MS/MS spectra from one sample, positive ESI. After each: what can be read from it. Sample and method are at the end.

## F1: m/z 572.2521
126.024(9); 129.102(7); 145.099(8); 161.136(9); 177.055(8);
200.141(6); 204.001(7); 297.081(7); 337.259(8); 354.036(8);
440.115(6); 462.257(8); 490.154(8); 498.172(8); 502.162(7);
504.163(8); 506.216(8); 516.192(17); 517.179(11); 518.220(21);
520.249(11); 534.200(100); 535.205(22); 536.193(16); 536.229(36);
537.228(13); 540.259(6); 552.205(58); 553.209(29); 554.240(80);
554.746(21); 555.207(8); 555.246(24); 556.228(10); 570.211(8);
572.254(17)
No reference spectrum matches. Formula: undetermined. Mass differences fit C4H8 to 516.192. Elutes at 4.3 min.

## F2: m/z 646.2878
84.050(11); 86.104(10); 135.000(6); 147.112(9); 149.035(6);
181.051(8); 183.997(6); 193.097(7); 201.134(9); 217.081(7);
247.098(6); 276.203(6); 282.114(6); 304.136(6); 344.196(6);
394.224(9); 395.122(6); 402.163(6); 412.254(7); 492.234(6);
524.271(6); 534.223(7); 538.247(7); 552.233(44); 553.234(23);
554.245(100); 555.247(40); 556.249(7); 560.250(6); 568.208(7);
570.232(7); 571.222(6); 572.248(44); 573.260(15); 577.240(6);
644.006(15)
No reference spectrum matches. Formula: undetermined. Elutes at 4.4 min.

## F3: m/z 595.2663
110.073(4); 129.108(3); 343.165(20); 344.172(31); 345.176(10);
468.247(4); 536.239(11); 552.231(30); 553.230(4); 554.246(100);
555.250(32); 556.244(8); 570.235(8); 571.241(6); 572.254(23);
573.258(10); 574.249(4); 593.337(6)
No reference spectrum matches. Tentative formulas, best first: C33H38F3N4OS+ (69% of fragment height). Elutes at 4.5 min.

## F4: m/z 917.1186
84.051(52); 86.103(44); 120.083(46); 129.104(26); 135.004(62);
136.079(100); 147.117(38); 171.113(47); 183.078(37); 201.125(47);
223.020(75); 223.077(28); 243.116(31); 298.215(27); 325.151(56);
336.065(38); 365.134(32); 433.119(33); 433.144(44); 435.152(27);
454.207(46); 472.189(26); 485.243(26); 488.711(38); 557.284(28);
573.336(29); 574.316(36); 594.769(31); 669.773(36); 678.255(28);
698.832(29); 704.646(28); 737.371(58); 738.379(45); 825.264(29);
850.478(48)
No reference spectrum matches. Formula: undetermined. Elutes at 5.7 min.

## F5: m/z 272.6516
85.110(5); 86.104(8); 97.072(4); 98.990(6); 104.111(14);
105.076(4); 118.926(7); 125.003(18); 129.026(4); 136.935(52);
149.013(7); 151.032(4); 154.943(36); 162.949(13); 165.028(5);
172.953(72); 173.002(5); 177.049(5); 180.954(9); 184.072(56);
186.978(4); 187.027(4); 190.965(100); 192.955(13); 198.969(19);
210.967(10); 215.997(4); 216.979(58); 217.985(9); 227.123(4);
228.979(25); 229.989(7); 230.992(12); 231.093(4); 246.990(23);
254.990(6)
Reads as inorganic or metal-containing ion. Estimated probability 0.80. Elutes at 6.9 min.

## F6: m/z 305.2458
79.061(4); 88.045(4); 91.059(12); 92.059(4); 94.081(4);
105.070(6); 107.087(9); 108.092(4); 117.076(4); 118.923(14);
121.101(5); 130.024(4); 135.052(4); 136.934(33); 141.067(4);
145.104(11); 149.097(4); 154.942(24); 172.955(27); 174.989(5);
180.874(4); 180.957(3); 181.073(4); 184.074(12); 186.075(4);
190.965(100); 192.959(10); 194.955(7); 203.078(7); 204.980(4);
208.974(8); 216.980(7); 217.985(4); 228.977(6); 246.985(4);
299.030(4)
Ion formula probably C20H33O2+. Some main peaks are unassigned, so the spectrum may be mixed. Elutes at 7.1 min.

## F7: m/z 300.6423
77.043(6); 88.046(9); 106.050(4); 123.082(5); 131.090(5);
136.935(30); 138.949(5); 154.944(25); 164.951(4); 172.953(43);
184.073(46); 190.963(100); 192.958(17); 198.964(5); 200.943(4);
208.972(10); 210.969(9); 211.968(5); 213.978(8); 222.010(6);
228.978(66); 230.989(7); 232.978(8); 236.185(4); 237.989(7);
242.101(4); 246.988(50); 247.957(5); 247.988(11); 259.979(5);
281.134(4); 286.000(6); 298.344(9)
Reads as inorganic or metal-containing ion. Estimated probability 0.65. Elutes at 7.4 min.

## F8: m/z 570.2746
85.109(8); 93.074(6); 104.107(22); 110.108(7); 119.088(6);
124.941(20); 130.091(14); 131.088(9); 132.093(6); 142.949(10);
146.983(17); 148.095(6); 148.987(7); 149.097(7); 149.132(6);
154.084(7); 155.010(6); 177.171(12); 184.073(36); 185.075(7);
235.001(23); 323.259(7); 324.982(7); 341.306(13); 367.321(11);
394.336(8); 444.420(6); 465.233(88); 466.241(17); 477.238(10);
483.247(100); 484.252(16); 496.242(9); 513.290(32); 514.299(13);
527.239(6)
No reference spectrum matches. Tentative formulas, best first: C26H46NNaO9P+ (81% of fragment height). Elutes at 7.5 min.

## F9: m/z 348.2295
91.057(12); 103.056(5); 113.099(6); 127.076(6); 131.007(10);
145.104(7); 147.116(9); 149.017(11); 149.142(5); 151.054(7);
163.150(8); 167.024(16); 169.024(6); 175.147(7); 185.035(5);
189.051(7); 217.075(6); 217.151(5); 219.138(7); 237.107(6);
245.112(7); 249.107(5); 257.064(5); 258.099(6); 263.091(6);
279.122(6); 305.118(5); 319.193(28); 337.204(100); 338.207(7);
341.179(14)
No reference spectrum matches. Formula: undetermined. Elutes at 7.9 min.

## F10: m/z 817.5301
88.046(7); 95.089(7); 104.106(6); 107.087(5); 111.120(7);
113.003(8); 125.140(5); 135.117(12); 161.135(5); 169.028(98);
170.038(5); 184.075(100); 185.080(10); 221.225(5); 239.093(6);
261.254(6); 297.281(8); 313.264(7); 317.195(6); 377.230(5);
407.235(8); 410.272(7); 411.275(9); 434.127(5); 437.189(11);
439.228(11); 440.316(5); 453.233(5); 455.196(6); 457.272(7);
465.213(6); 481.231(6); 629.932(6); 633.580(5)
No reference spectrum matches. Formula: undetermined. Elutes at 8.1 min.

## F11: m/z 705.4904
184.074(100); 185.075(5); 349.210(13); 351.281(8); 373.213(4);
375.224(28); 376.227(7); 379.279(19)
A weak lead: SM 35:7;O2, C40H69N2O6P, [M+H]+. Estimated probability 0.52. Elutes at 8.4 min.
Fragment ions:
  184.074: C5H15NO4P+

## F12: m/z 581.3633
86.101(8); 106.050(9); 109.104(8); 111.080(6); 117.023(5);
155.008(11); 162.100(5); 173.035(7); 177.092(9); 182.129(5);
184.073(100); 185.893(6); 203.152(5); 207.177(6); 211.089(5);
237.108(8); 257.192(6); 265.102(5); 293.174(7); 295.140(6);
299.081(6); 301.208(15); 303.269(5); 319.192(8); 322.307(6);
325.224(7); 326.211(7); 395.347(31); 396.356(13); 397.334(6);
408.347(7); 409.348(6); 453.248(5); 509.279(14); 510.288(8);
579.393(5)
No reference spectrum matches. Formula: undetermined. Elutes at 8.7 min.

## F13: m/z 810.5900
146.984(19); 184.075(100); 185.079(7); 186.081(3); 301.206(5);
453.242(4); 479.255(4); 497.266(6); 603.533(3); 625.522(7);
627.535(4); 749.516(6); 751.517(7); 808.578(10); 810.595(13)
C46H85NO8P+; most likely C46H84NO8P as [M+H]+. No structure assigned. Likely class: Glycerophospholipids. Estimated probability 0.90. Elutes at 8.7 min.
Fragment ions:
  146.984: C4H4O4P+
  184.075: C12H10NO+
  497.266: C26H42O7P+
  810.595: C46H85NO8P+ (precursor)

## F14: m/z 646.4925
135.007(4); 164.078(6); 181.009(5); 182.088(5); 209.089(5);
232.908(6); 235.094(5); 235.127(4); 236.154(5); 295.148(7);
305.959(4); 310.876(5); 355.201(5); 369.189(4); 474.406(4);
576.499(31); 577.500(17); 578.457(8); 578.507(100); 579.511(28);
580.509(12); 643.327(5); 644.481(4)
Reads as inorganic or metal-containing ion. A better scan would help confirm this. Estimated probability 0.60. Elutes at 11.3 min.

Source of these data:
Species: Mus musculus
MS platform: maXis 4G
Study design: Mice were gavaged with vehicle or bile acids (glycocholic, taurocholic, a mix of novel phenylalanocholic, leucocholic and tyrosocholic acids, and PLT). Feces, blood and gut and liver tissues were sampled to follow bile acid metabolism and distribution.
Sample: material: colon; extract: methanol-water (7:3); treatment: PLT bile acid gavage
Project: Bile acids gavage experiment
